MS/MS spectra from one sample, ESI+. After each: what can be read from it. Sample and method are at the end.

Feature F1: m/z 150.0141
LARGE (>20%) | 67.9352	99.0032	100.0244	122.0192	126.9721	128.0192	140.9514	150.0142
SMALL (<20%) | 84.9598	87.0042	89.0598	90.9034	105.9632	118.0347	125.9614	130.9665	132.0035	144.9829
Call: Reads as inorganic or metal-containing ion. A better scan would help confirm this. Estimated probability 0.78. Elutes at 397 s.

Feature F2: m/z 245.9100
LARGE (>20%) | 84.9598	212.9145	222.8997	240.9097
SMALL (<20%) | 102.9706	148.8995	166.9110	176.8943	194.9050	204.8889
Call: Reads as inorganic or metal-containing ion. Estimated probability 0.80. Elutes at 399 s.

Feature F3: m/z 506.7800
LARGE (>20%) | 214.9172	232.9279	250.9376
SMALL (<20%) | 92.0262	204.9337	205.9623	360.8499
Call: Reads as inorganic or metal-containing ion. Estimated probability 0.80. Elutes at 405 s.

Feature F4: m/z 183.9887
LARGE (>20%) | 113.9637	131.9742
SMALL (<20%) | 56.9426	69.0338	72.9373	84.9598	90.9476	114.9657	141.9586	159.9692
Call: Reads as inorganic or metal-containing ion. Estimated probability 0.80. Elutes at 406 s.

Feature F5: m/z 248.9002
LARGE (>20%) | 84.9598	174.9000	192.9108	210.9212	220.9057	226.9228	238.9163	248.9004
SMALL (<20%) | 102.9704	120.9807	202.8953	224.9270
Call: Reads as inorganic or metal-containing ion. Estimated probability 0.80. Elutes at 406 s.

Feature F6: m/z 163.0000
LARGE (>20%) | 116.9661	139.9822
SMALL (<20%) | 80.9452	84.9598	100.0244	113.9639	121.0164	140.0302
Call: Reads as inorganic or metal-containing ion. Estimated probability 0.80. Elutes at 457 s.

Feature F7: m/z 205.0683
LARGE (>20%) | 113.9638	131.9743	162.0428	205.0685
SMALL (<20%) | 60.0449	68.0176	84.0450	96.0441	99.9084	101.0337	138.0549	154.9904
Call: Small ions: 138.0549 C7H8NO2+, 96.0441 C5H6NO+, 84.0450 C4H6NO+, 60.0449 C2H6NO+. Elutes at 504 s.

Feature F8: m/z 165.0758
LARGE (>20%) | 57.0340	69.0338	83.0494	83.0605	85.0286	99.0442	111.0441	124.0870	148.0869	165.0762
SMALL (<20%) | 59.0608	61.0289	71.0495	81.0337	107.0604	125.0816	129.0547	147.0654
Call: Ion C6H13O5+, likely [M+H]+ of C6H12O5; structure open. Likely class: Organooxygen compounds. Estimated probability 0.91. Elutes at 541 s.
Chance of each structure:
  0.06 1,5-anhydro-glucitol, OCC1OCC(O)C(O)C1O as [M+H]+
  0.05 2-[(1R)-1,2-dihydroxyethyl]oxolane-3,4-diol, OCC(O)C1OCC(O)C1O as [M+H]+
  0.04 Mannitol, OCC(O)C(O)C(O)C(O)CO as [M+H-H2O]+
  0.04 Arabino-2-deoxyhexose, OCC1OC(O)CC(O)C1O as [M+H]+
  0.81 something else
Peak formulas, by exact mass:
  m/z 165.0762 C6H13O5+ (precursor)
  m/z 147.0654 C6H11O4+ (loss of H2O)
  m/z 129.0547 C6H9O3+ (loss of 2 H2O)
  m/z 111.0441 C6H7O2+ (loss of 3 H2O)
  m/z 99.0442 C5H7O2+ (loss of CH6O3)
  m/z 85.0286 C4H5O2+ (loss of C2H8O3)
  m/z 83.0494 C5H7O+ (loss of CH6O4)
  m/z 81.0337 C5H5O+ (loss of CH8O4)
  m/z 71.0495 C4H7O+ (loss of C2H6O4)
  m/z 69.0338 C4H5O+ (loss of C2H8O4)
  m/z 61.0289 C2H5O2+
  m/z 57.0340 C3H5O+

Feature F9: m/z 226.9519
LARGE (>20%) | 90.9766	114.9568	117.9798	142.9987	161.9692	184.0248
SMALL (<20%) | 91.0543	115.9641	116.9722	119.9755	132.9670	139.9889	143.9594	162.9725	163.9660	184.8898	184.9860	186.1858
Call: Reads as inorganic or metal-containing ion. Estimated probability 0.80. Elutes at 549 s.

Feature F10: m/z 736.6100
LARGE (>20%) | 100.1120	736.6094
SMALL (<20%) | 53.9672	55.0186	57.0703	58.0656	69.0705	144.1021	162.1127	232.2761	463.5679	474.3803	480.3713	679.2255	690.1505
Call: Formula candidates: C44H82NO7+ (51% of fragment height). Small ions: 162.1127 C7H16NO3+, 144.1021 C7H14NO2+, 100.1120 C6H14N+, 58.0656 C3H8N+, 57.0703 C4H9+. Elutes at 564 s.

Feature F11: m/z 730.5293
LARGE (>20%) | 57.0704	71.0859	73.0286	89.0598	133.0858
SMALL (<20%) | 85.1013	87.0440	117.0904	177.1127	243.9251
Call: Formula candidates: C40H76NO8S+ (88% of fragment height). The first would be C40H75NO8S as [M+H]+. Under C40H76NO8S+: fragment formulas: 117.0904 C6H13O2+, 87.0440 C4H7O2+, 85.1013 C6H13+, 73.0286 C3H5O2+, 71.0859 C5H11+, 57.0704 C4H9+. Elutes at 564 s.

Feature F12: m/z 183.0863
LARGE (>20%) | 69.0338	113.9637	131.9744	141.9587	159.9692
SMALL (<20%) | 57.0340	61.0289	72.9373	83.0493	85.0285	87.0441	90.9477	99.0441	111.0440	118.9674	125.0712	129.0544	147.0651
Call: [M+H]+ of C6H14O6; a weak lead is Mannitol, OCC(O)C(O)C(O)C(O)CO or something close to it. Estimated probability 0.58. Elutes at 573 s.
Chance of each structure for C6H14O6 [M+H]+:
  0.58 Mannitol, OCC(O)C(O)C(O)C(O)CO
  0.42 something else
Peak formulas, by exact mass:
  m/z 147.0651 C6H11O4+ (loss of 2 H2O)
  m/z 129.0544 C6H9O3+ (loss of 3 H2O)
  m/z 111.0440 C6H7O2+ (loss of H8O4)
  m/z 99.0441 C5H7O2+ (loss of CH8O4)
  m/z 87.0441 C4H7O2+ (loss of C2H8O4)
  m/z 85.0285 C4H5O2+ (loss of C2H10O4)
  m/z 83.0493 C5H7O+
  m/z 69.0338 C4H5O+
  m/z 61.0289 C2H5O2+
  m/z 57.0340 C3H5O+

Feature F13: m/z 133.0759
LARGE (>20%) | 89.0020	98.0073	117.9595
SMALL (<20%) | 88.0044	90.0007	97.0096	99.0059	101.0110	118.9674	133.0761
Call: The ion is C8H9N2+. This ion alone may not settle the call. Much of the strong signal is not assigned to this ion. Elutes at 591 s.

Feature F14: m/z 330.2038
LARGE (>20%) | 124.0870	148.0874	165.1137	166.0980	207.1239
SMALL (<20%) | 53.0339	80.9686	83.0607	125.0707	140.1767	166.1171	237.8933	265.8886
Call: Formula candidates: C16H24N7O+ (73% of fragment height). Small ions: 166.0980 C8H12N3O+, 165.1137 C8H13N4+, 124.0870 C6H10N3+, 83.0607 C4H7N2+. Elutes at 592 s.

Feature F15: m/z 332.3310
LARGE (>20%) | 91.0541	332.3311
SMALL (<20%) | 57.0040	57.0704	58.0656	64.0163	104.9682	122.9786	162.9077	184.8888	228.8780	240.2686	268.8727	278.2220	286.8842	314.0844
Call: Benzyl-dimethyl-tetradecylammonium, CCCCCCCCCCCCCC[N+](C)(C)Cc1ccccc1 or a close isomer (C23H42N, [M]+). Likely class: Benzene and substituted derivatives. A better scan would help confirm this. Estimated probability 0.92. Elutes at 592 s.
Chance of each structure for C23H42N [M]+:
  0.92 Benzyl-dimethyl-tetradecylammonium, CCCCCCCCCCCCCC[N+](C)(C)Cc1ccccc1
  0.08 something else
Peak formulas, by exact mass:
  m/z 332.3311 C23H42N+ (precursor)
  m/z 240.2686 C16H34N+ (loss of C7H8)
  m/z 91.0541 C7H7+
  m/z 58.0656 C3H8N+
  m/z 57.0704 C4H9+

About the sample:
Instrument: Q Exactive
Method: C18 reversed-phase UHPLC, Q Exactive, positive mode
Run type: blank
Title: EMP 500 Metabolomics
MassIVE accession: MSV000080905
